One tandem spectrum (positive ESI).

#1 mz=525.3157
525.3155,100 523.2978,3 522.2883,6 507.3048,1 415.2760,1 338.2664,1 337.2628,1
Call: Precursor loses H2O to 507.3048. RT = 282 s

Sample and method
Source: Tricholoma inamoenum
Mass spectrometer: impact HD
Material: mushroom fruiting body tissue
Extract: methanol
Setting: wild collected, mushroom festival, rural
Project: Mount Pisgah Mushrooms 2019 Samples
Keywords: Mushrooms, Mount Pisgah
